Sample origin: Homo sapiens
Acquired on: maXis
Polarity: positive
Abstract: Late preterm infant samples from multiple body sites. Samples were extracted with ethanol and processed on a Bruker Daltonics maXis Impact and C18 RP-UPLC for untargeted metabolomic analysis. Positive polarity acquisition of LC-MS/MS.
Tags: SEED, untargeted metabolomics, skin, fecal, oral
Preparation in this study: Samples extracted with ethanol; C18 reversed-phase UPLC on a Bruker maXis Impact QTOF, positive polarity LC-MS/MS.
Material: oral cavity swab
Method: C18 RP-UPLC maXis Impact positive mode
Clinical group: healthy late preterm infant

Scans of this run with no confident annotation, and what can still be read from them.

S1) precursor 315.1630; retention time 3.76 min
strong (>30%): 105.0353 [C7H5O+] 149.0613 [C9H9O2+] 199.0772 [C13H11O2+] 223.0781 237.0941 [C16H13O2+ loss of C3H10O2]
medium (5-30%): 150.0646 181.0667 [C13H9O+] 195.0822 [C14H11O+] 197.0611 [C13H9O2+] 209.0993 211.0774 [C14H11O2+] 213.0930 [C14H13O2+] 219.0829 [C16H11O+ loss of C3H12O3] 224.0815 225.0942 [C15H13O2+ loss of C4H10O2] 233.0980 [C17H13O+ loss of C2H10O3] 236.0861 238.0986 250.1012 251.1095 [C17H15O2+ loss of C2H8O2] 261.1301 [C19H17O+ loss of 3 H2O] 279.1412 [C19H19O2+ loss of 2 H2O]
weak (<5%): 107.0511 [C7H7O+] 167.0877 171.0830 183.0824 191.0872 198.0678 200.0800 205.0679 205.1020 207.0845 210.0704 212.0817 220.0890 297.1526 [C19H21O3+ loss of H2O]
Interpretation: Likely formula C19H22O4 ([M+H]+, ion C19H23O4+). A better scan would help confirm this.
Chance of each structure for C19H22O4 [M+H]+: Oc1ccc2cc1-c1cc(ccc1O)CCC(O)CC(O)CC2: 28%; something else: 72%

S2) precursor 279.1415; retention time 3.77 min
strong (>30%): 195.0730 199.0772 [C13H11O2+ loss of C6H8] 211.0773 [C14H11O2+ loss of C5H8] 223.0777 [C15H11O2+ loss of C4H8] 237.0933 [C16H13O2+ loss of C3H6] 261.1295 [C19H17O+ loss of H2O] 279.1416 [precursor]
medium (5-30%): 98.9772 116.9868 165.0715 [C13H9+] 171.0831 177.0590 181.0668 [C13H9O+ loss of C6H10O] 183.0808 [C13H11O+ loss of C6H8O] 186.0642 191.0866 [C15H11+ loss of C4H8O2] 193.0672 [C14H9O+ loss of C5H10O] 197.0615 [C13H9O2+ loss of C6H10] 205.0668 [C15H9O+ loss of C4H10O] 205.1030 [C16H13+ loss of C3H6O2] 207.0817 [C15H11O+ loss of C4H8O] 209.0965 [C15H13O+ loss of C4H6O] 210.0704 218.0741 219.0826 [C16H11O+ loss of C3H8O] 220.0883 224.0815 225.0931 [C15H13O2+ loss of C4H6] 232.0888 233.0984 [C17H13O+ loss of C2H6O] 233.1350 [C18H17+ loss of CH2O2] 236.0843 238.1010 250.1002 251.1094 [C17H15O2+ loss of C2H4] 264.1179
Interpretation: Ion formula probably C19H19O2+. A better scan would help confirm this.

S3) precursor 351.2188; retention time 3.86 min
strong (>30%): 351.2182 [precursor]
medium (5-30%): 235.0956 [C13H15O4+] 333.2084 [C20H29O4+ loss of H2O] 334.2108 349.1682 349.2042
weak (<5%): 105.0340 [C7H5O+] 125.0971 [C8H13O+] 131.0875 [C10H11+] 145.1019 [C11H13+] 149.0625 149.0969 [C10H13O+] 151.0394 [C8H7O3+] 151.0749 [C9H11O2+] 161.0978 [C11H13O+] 165.0934 [C10H13O2+] 167.0376 181.0512 [C9H9O4+] 187.0673 215.0255 249.1116 [C14H17O4+] 251.1290 [C14H19O4+] 277.1074 335.1967 335.2362
Interpretation: Ion formula probably C20H31O5+. A better scan would help confirm this.

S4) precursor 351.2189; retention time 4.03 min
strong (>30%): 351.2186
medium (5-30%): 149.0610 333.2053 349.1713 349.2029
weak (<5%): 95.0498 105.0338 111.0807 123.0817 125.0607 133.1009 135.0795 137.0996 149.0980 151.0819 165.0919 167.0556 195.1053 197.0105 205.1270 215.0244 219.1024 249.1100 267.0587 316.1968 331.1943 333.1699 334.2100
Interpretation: Ion formula probably C20H31O5+. A better scan would help confirm this.

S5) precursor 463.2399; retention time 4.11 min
strong (>30%): 107.0507 [C7H7O+] 211.0782 [C14H11O2+] 281.1571 283.1733
medium (5-30%): 108.0544 131.0511 [C9H7O+] 133.0662 [C9H9O+] 145.0652 [C10H9O+] 147.0833 159.0813 [C11H11O+] 173.0621 [C11H9O2+] 173.0997 187.1136 [C13H15O+] 189.1290 [C13H17O+] 197.0627 199.0772 [C13H11O2+] 212.0822 225.0925 [C15H13O2+] 282.1616 284.1777 307.1730 [C14H27O7+] 349.1866 [C16H29O8+] 463.2391 [precursor]
weak (<5%): 121.0654 [C8H9O+] 157.0670 190.1347 213.0929 [C14H13O2+] 213.1292 233.0826 239.1083 [C16H15O2+] 305.1568 319.1755 [C15H27O7+] 331.1720 347.1676 373.1859 461.2229
Interpretation: Likely OCC1OC(OC(CCCCc2ccc(O)cc2)CCc2ccc(O)cc2)C(O)C(O)C1O or a close isomer (C25H34O8, [M+H]+).
Chance of each structure for C25H34O8 [M+H]+: OCC1OC(OC(CCCCc2ccc(O)cc2)CCc2ccc(O)cc2)C(O)C(O)C1O: 10%; something else: 90%

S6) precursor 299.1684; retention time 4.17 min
strong (>30%): 107.0514 123.0457 [C7H7O2+] 133.0670 [C9H9O+] 197.0624 [C13H9O2+] 199.0772 [C13H11O2+] 211.0771 [C14H11O2+ loss of C5H12O]
medium (5-30%): 79.0565 91.0568 95.0508 [C6H7O+] 105.0736 109.0664 [C7H9O+] 109.1014 [C8H13+] 111.0828 133.1045 134.0716 145.0667 [C10H9O+] 147.0475 147.0815 [C10H11O+] 149.0626 149.0876 159.0833 165.0753 171.1189 [C13H15+] 179.0862 [C14H11+] 181.0690 183.0841 197.0987 [C14H13O+] 198.0658 207.0822 209.1526 210.0698 212.0824 213.0917 [C14H13O2+ loss of C5H10O] 225.0950 239.1092 [C16H15O2+ loss of C3H8O] 297.1088
Interpretation: Ion formula probably C19H23O3+.
Chance of each structure for C19H22O3 [M+H]+: Acerogenin B, Oc1ccc2cc1Oc1ccc(cc1)CCCCC(O)CC2: 18%; acerogenin A, Oc1ccc2cc1Oc1ccc(cc1)CCC(O)CCCC2: 6%; something else: 76%

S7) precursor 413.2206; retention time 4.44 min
strong (>30%): 413.2206 [precursor]
medium (5-30%): 107.0873 [C8H11+] 123.0812 [C8H11O+] 125.0974 [C8H13O+] 135.0824 [C9H11O+] 137.0989 149.0976 [C10H13O+] 153.0926 [C9H13O2+] 195.1050 227.1335 245.1400 [C12H21O5+] 291.1263 351.1454 [C18H23O7+ loss of C3H10O] 411.1742 411.2077
weak (<5%): 95.0891 99.0453 [C5H7O2+] 109.0685 121.1032 [C9H13+] 125.0622 131.0867 [C10H11+] 133.1001 [C10H13+] 149.0598 [C9H9O2+] 150.1039 151.0763 [C9H11O2+] 163.0735 167.0775 169.0995 189.1174 191.1102 209.1200 [C12H17O3+] 231.1010 293.1793 352.1464 410.2562
Interpretation: Ion formula probably C21H33O8+. A better scan would help confirm this.

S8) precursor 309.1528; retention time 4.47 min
strong (>30%): 107.0502 [C7H7O+] 133.0660 [C9H9O+] 137.0611 [C8H9O2+] 147.0460 [C9H7O2+] 161.0621 [C10H9O2+] 162.0699 207.0829 [C15H11O+] 235.0779 [C16H11O2+ loss of C4H10O]
medium (5-30%): 91.0566 103.0556 [C8H7+] 105.0716 [C8H9+] 115.0554 [C9H7+] 117.0725 119.0512 [C8H7O+] 129.0714 [C10H9+] 130.0429 131.0509 [C9H7O+] 131.0883 141.0717 [C11H9+] 147.0820 [C10H11O+] 157.0664 [C11H9O+] 163.0750 171.0832 175.0762 [C11H11O2+] 179.0874 [C14H11+] 187.0779 [C12H11O2+] 201.0937 [C13H13O2+] 229.0892 [C14H13O3+ loss of C6H8] 236.0829 249.1306 [C18H17O+ loss of C2H4O2] 252.0827 253.0882 [C16H13O3+ loss of C4H8] 255.1059 267.1047 [C17H15O3+ loss of C3H6] 277.1254 [C19H17O2+ loss of CH4O] 309.1543
Interpretation: Ion formula probably C20H21O3+.

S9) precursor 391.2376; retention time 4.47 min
strong (>30%): 83.0876 [C6H11+] 97.1040 111.0817 [C7H11O+] 125.0973 [C8H13O+] 157.0867 [C8H13O3+] 189.1146 [C9H17O4+] 203.1306 [C10H19O4+] 213.1124 [C11H17O4+] 217.1447 [C11H21O4+] 227.1315 245.1410 [C12H21O5+] 389.1995
medium (5-30%): 79.0556 [C6H7+] 91.0551 [C7H7+] 93.0706 [C7H9+] 95.0884 97.0657 [C6H9O+] 105.0726 107.0856 [C8H11+] 123.0817 [C8H11O+] 126.1025 129.0911 [C7H13O2+] 131.0884 135.0827 [C9H11O+] 139.0782 149.0631 149.0980 [C10H13O+] 153.0947 171.1031 [C9H15O3+] 175.0995 231.1247 [C11H19O5+] 263.1659 [C16H23O3+] 281.1726 [C16H25O4+] 331.1638 373.2225 [C19H33O7+ loss of H2O] 389.2477
Interpretation: Ion formula probably C19H35O8+.

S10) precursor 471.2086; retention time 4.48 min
strong (>30%): 162.0694 309.1526
medium (5-30%): 107.0506 [C7H7O+] 133.0663 [C9H9O+] 137.0613 [C8H9O2+] 147.0469 147.0819 [C10H11O+] 157.0665 [C11H9O+] 161.0618 [C10H9O2+] 163.0759 [C10H11O2+] 175.0783 185.0982 [C13H13O+] 229.0889 [C14H13O3+] 235.0778 [C16H11O2+] 236.0823 249.1309 [C18H17O+] 255.1053 267.1051 277.1266 [C12H21O7+] 310.1559
weak (<5%): 105.0713 [C8H9+] 131.0503 [C9H7O+] 131.0867 149.0609 [C9H9O2+] 157.1035 171.0819 [C12H11O+] 187.0773 [C12H11O2+] 189.0935 201.0943 207.0821 215.1100 216.1157 268.1093 278.1308 281.1567 311.1592
Interpretation: Ion formula probably C26H31O8+.

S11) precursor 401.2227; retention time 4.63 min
strong (>30%): 83.0879 97.1029 [C7H13+] 107.0871 [C8H11+] 111.0813 [C7H11O+] 125.0979 [C8H13O+] 157.0880 [C8H13O3+] 171.1028 [C9H15O3+] 175.0990 [C8H15O4+] 189.1125 [C9H17O4+] 213.1144 [C11H17O4+] 227.1307 [C12H19O4+] 245.1427 401.2221 [precursor]
medium (5-30%): 69.0731 93.0727 95.0503 [C6H7O+] 105.0345 [C7H5O+] 112.0844 121.0654 [C8H9O+] 123.0837 126.0997 135.0821 [C9H11O+] 139.0767 [C8H11O2+] 143.1091 147.0833 151.1132 [C10H15O+] 153.0932 [C9H13O2+] 161.0984 [C11H13O+] 163.0751 [C10H11O2+] 179.0032 190.1165 214.1177 215.0246 217.1461 [C11H21O4+] 228.1327 399.3148
Interpretation: Ion formula probably C20H33O8+.

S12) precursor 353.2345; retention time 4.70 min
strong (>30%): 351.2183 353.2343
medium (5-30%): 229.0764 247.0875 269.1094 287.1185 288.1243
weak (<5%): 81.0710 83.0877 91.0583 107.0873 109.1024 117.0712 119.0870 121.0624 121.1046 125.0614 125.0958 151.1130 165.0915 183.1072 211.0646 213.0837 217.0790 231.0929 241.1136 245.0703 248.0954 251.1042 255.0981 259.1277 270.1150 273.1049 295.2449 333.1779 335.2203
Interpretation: Ion formula probably C20H33O5+. A better scan would help confirm this.

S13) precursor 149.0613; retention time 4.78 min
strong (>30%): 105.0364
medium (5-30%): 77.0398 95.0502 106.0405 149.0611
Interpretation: Ion formula probably C9H9O2+. A better scan would help confirm this. Much of the strong signal is not assigned to this ion.

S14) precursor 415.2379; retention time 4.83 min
strong (>30%): 97.1030 [C7H13+] 125.0975 [C8H13O+] 189.1143 [C9H17O4+] 227.1305 [C12H19O4+] 415.2368 [precursor]
medium (5-30%): 79.0570 81.0727 83.0872 [C6H11+] 98.1066 107.0871 [C8H11+] 126.1002 135.0815 [C9H11O+] 143.1074 [C8H15O2+] 149.0614 [C9H9O2+] 153.0927 [C9H13O2+] 171.1033 [C9H15O3+] 190.1169 235.1328 [C14H19O3+] 397.2303
weak (<5%): 67.0566 93.0708 [C7H9+] 109.0667 109.1026 [C8H13+] 111.0807 137.0956 149.0979 157.1025 [C12H13+] 159.1173 172.1064 175.1119 [C12H15O+] 207.1023 [C12H15O3+] 209.1198 [C12H17O3+] 223.1346 228.1343 245.1381 [C12H21O5+] 263.0767
Interpretation: Ion formula probably C21H35O8+.

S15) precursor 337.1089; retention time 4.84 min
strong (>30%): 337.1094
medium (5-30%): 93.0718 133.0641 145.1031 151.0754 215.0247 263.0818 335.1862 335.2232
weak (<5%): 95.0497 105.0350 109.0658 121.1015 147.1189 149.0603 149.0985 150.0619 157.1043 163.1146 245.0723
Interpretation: Ion formula probably C18H18NaO5+. A better scan would help confirm this.

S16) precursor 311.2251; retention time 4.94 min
strong (>30%): 105.0350 [C7H5O+] 149.0610 [C9H9O2+]
medium (5-30%): 67.0583 81.0719 [C6H9+] 91.0564 93.0731 95.0505 [C6H7O+] 95.0873 [C7H11+] 97.1023 [C7H13+] 105.0701 [C8H9+] 107.0862 [C8H11+] 109.1021 [C8H13+] 117.0726 119.0866 [C9H11+] 121.1028 [C9H13+] 125.0608 [C7H9O2+] 125.0975 [C8H13O+] 131.0863 [C10H11+] 133.1034 [C10H13+] 135.0822 [C9H11O+] 135.1171 [C10H15+] 137.0986 145.1027 [C11H13+] 147.1187 [C11H15+] 149.0973 [C10H13O+] 151.1131 [C10H15O+] 155.1081 [C9H15O2+] 161.0975 [C11H13O+] 165.0898 [C10H13O2+] 181.1248 [C11H17O2+] 193.1227 [C12H17O2+] 209.1190 [C12H17O3+] 293.2132 [C18H29O3+ loss of H2O]
weak (<5%): 121.0654 [C8H9O+] 163.1142 177.1300 [C12H17O+]
Interpretation: Ion formula probably C18H31O4+. A better scan would help confirm this.
